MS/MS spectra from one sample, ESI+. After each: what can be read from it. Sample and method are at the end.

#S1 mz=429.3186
429.320 [100] = C22H46NaO6+ precursor; 115.037 [40] = C3H8NaO3+; 149.096 [17] = C10H13O+; 304.930 [3]; 189.166 [3]; 81.070 [3] = C6H9+; 70.979 [2]
Assignment: C22H46NaO6+; most likely C22H46O6 as [M+Na]+. No structure assigned. Retention 6.8 min.

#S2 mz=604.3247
214.048 [100] = C10H9NNaO3+; 604.330 [24] = C34H47NNaO7+ precursor; 104.107 [18] = C5H14NO+; 413.267 [16] = C24H38NaO4+; 140.068 [13] = C5H11NNaO2+
Assignment: C34H47NNaO7+; most likely C34H47NO7 as [M+Na]+. No structure assigned. Retention 5.9 min.
Candidates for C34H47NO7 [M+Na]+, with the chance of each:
- CC(CCC(=O)O)C1CCC2C3C(O)CC4CC(OC(=O)CC5C(=O)Nc6ccccc65)CCC4(C)C3CC(O)C12C (in silico), p=0.17
- none of these, p=0.83

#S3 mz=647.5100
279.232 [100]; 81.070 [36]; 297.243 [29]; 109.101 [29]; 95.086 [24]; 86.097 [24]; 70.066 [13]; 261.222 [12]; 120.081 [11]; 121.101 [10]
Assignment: Fragments with one fitting formula: 121.101 C9H13+, 120.081 C8H10N+, 109.101 C8H13+, 95.086 C7H11+, 86.097 C5H12N+, 81.070 C6H9+, 70.066 C4H8N+. Candidate ion formulas, none certain: C37H67N4O5+, score 0.24. Retention 5.8 min.

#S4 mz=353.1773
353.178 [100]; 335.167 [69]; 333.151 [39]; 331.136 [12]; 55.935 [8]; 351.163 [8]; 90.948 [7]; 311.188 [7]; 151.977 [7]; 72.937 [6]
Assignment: Neutral losses: H2O to 335.167. Candidate ion formulas, none certain: C20H22FN4O+, score 0.68. If right, neutral C20H21FN4O, [M+H]+. Retention 6.4 min.

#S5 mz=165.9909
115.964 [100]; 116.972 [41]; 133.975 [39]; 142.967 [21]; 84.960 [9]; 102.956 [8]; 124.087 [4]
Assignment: Likely inorganic or metal-containing ion. Retention 6.7 min.

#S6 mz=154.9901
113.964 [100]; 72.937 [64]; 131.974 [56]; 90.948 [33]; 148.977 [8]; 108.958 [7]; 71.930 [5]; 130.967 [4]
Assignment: Likely inorganic or metal-containing ion. Retention 6.4 min.

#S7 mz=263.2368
263.237 [100] = C18H31O+ precursor; 81.070 [70] = C6H9+; 95.086 [63] = C7H11+; 245.227 [57] = C18H29+ loss of H2O; 109.101 [50] = C8H13+; 123.117 [37] = C9H15+; 93.070 [36] = C7H9+; 67.055 [34] = C5H7+; 121.101 [32] = C9H13+; 149.133 [32] = C11H17+
Assignment: Ion formula C18H31O+; adduct and structure open. Likely class: Fatty Acyls. Retention 6.8 min.

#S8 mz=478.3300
478.330 [100] = C24H49NO6P+ precursor; 86.097 [67] = C5H12N+; 337.275 [39] = C21H37O3+; 163.015 [22] = C5H8O4P+; 62.061 [11] = C2H8NO+; 81.070 [8] = C6H9+; 125.000 [8] = C2H6O4P+; 419.261 [7]; 95.086 [6] = C7H11+; 362.821 [6]
Assignment: Probably LPC 16:0, C24H50NO7P, as [M+H-H2O]+. Retention 6.2 min.

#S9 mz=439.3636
439.365 [100] = C24H47N4O3+ precursor; 158.093 [36] = C6H12N3O2+; 70.065 [35] = C4H8N+; 175.119 [16] = C6H15N4O2+; 113.000 [9]; 422.340 [8] = C24H44N3O3+ loss of NH3; 291.742 [8]; 112.087 [8] = C5H10N3+; 116.070 [7] = C5H10NO2+; 103.950 [7]
Assignment: Probably FA 18:1 amide of arginine, C24H46N4O3, as [M+H]+. A better scan would help confirm this. Retention 6.1 min.

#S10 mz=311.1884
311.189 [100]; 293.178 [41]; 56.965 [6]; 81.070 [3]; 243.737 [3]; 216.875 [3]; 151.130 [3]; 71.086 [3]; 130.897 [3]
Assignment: Neutral losses: H2O to 293.178. Fragments with one fitting formula: 81.070 C6H9+, 71.086 C5H11+. Candidate ion formulas, none certain: C16H28N2O2P+, score 0.60. If right, neutral C16H27N2O2P, [M+H]+. Retention 6.4 min.

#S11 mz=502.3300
86.097 [100] = C5H12N+; 502.329 [74] = C26H49NO6P+ precursor; 163.015 [33] = C5H8O4P+; 104.107 [24] = C5H14NO+; 81.070 [15] = C6H9+; 125.000 [10] = C2H6O4P+; 443.258 [9]; 95.086 [8] = C7H11+; 184.074 [8] = C5H15NO4P+; 67.054 [8] = C5H7+
Assignment: C26H49NO6P+; most likely C26H48NO6P as [M+H]+. No structure assigned. Likely class: Glycerophospholipids. Retention 6.0 min.

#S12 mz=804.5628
131.070 [100] = C6H11O3+; 59.050 [88] = C3H7O+; 86.097 [26]; 120.081 [10]; 72.081 [9]; 103.075 [9] = C5H11O2+; 110.072 [7]; 136.076 [6]; 117.091 [6] = C6H13O2+; 625.432 [5]
Assignment: Tentative composition C39H82NO15+. Retention 6.1 min.

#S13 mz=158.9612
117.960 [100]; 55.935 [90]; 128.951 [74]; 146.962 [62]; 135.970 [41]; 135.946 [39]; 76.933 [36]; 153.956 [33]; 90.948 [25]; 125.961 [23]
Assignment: Likely inorganic or metal-containing ion. Retention 5.8 min.

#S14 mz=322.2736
62.060 [100] = C2H8NO+; 322.275 [24] = C20H36NO2+ precursor; 81.070 [13] = C6H9+; 95.086 [10] = C7H11+; 67.055 [4] = C5H7+
Assignment: Tentatively the lipid NAE 18:3 (C20H35NO2, [M+H]+). Retention 6.5 min.

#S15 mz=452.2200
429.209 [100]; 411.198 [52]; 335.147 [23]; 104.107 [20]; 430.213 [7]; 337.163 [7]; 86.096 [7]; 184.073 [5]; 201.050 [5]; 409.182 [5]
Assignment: Fragments with one fitting formula: 104.107 C5H14NO+, 86.096 C5H12N+. Retention 5.8 min.

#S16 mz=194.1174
194.118 [100] = C11H16NO2+ precursor; 135.044 [59] = C8H7O2+ loss of C3H9N; 58.066 [18] = C3H8N+; 148.977 [5]; 147.064 [4]; 188.925 [4]; 135.117 [3] = C10H15+ loss of CHNO2
Assignment: [M]+ of C11H16NO2; best candidate, uncertain: (4-carboxyphenyl)methyl-trimethylazanium, C[N+](C)(C)Cc1ccc(C(=O)O)cc1. Retention 5.8 min.
Candidates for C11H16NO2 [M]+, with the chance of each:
- (4-carboxyphenyl)methyl-trimethylazanium, C[N+](C)(C)Cc1ccc(C(=O)O)cc1, p=0.56
- (3-carboxyphenyl)methyl-trimethylazanium, C[N+](C)(C)Cc1cccc(C(=O)O)c1, p=0.06
- none of these, p=0.38

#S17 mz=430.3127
75.027 [100] = C3H7S+; 413.237 [54]; 430.316 [41] = C27H44NOS+ precursor; 174.990 [30]; 373.169 [26]; 339.268 [12] = C24H35O+ loss of C3H9NS; 374.169 [11]; 92.053 [11] = C3H10NS+; 321.257 [10] = C24H33+; 286.691 [8]
Assignment: C27H44NOS+; most likely C27H47NO3S as [M+H-2H2O]+. No structure assigned. A better scan would help confirm this. Retention 5.9 min.
Candidates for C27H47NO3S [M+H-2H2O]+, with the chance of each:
- CSCCNC(=O)CCC(C)C1CCC2C3C(O)CC4CC(O)CCC4(C)C3CCC12C, p=0.17
- CSCCNC(=O)CCC(C)C1CCC2C3CC(O)C4CC(O)CCC4(C)C3CCC12C (in silico), p=0.08
- CSCCNC(=O)CCC(C)C1CCC2C3CCC4CC(O)CCC4(C)C3CC(O)C12C, p=0.03
- none of these, p=0.72

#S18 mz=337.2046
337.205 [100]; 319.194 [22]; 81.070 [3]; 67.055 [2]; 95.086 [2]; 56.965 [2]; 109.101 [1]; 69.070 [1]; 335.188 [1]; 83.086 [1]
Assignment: Neutral losses: H2O to 319.194. Fragments with one fitting formula: 95.086 C7H11+, 81.070 C6H9+, 67.055 C5H7+. Candidate ion formulas, none certain: C16H33O5S+, score 0.15. Retention 6.4 min.

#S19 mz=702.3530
702.353 [100] = C33H53N5NaO8S+ precursor; 335.132 [58]; 152.056 [53]; 86.097 [34] = C5H12N+; 281.099 [25]; 464.174 [14]; 293.121 [14]; 70.066 [14] = C4H8N+; 120.081 [14] = C8H10N+; 249.109 [12]
Assignment: Tentative composition C33H53N5NaO8S+. A better scan would help confirm this. Retention 5.9 min.

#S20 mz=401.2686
151.075 [100] = C9H11O2+; 191.107 [33] = C12H15O2+; 177.092 [21] = C11H13O2+; 205.122 [10] = C13H17O2+; 135.117 [9] = C10H15+; 189.091 [9] = C12H13O2+; 95.086 [7] = C7H11+; 121.102 [6] = C9H13+; 401.269 [5] = C25H37O4+ precursor; 109.101 [5] = C8H13+
Assignment: Tentatively 11'-carboxy-gamma-tocotrienol, CC(=CCCC1(C)CCc2cc(O)c(C)c(C)c2O1)CCC=C(C)CCC(=O)O or a related isomer (C25H36O4, [M+H]+). Likely class: Prenol lipids. Retention 6.8 min.
Candidates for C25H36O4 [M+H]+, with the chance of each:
- 11'-carboxy-gamma-tocotrienol, CC(=CCCC1(C)CCc2cc(O)c(C)c(C)c2O1)CCC=C(C)CCC(=O)O, p=0.49
- none of these, p=0.51

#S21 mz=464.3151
292.300 [100] = C20H38N+; 310.309 [63]; 446.304 [33] = C23H45NO5P+ loss of H2O; 126.022 [13]; 95.086 [11] = C7H11+; 84.081 [11] = C5H10N+; 81.070 [9] = C6H9+; 419.291 [8] = C22H44O5P+ loss of CH3NO; 420.297 [8]; 315.230 [8]
Assignment: Probably LPE O-18:2, C23H46NO6P, as [M+H]+. Retention 6.5 min.

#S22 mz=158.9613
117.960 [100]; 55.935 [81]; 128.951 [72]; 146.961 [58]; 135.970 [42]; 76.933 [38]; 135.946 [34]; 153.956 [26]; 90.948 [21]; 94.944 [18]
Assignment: Likely inorganic or metal-containing ion. Retention 6.4 min.

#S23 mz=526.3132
184.073 [100] = C5H15NO4P+; 104.107 [83] = C5H14NO+; 341.306 [52] = C21H41O3+; 88.039 [39] = C3H6NO2+; 155.011 [28] = C3H8O5P+; 106.050 [25] = C3H8NO3+; 185.077 [24]; 105.111 [20]; 86.097 [19] = C5H12N+; 57.070 [9] = C4H9+
Assignment: Tentatively the lipid LPS 18:0 (C24H48NO9P, [M+H]+). Retention 6.8 min.

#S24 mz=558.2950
104.107 [100] = C5H14NO+; 86.097 [23] = C5H12N+; 499.222 [13] = C23H41KO7P+ loss of C3H9N
Assignment: Tentatively the lipid LPC 18:2 (C26H50NO7P, [M+K]+). Retention 6.0 min.

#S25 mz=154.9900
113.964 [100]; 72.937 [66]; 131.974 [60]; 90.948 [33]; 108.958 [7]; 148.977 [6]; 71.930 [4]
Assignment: Likely inorganic or metal-containing ion. Retention 5.9 min.

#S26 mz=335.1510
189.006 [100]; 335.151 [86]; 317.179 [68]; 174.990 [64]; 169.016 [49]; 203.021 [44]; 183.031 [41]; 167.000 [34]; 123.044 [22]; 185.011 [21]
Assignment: Probably not a sample metabolite as such: nickel adduct ion, NiC16H27N3O+. A better scan would help confirm this. Retention 6.3 min.

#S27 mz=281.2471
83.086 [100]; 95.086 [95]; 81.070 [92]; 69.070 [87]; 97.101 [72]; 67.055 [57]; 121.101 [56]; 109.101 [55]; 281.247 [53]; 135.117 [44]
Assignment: Fragments with one fitting formula: 135.117 C10H15+, 121.101 C9H13+, 109.101 C8H13+, 97.101 C7H13+, 95.086 C7H11+, 83.086 C6H11+, 81.070 C6H9+, 69.070 C5H9+, 67.055 C5H7+. Retention 6.4 min.

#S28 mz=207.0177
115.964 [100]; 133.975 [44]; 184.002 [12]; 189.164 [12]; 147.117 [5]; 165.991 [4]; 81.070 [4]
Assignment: Likely inorganic or metal-containing ion. A better scan would help confirm this. Retention 6.5 min.

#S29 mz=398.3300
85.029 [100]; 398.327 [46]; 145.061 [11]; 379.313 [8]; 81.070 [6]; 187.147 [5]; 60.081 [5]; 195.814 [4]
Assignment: Fragments with one fitting formula: 145.061 C5H9N2O3+, 85.029 C4H5O2+, 81.070 C6H9+. Retention 6.1 min.

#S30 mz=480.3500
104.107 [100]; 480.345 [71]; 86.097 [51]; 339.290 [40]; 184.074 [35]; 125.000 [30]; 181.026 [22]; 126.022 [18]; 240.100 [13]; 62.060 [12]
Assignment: Fragments with one fitting formula: 104.107 C5H14NO+, 86.097 C5H12N+, 62.060 C2H8NO+. Retention 6.4 min.

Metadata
Species: Mus musculus
MS platform: Q Exactive
Method: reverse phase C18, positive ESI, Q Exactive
Extract: methanol-water (1:1)
Study: ABX 3D Mouse Plates 1-16
Accession: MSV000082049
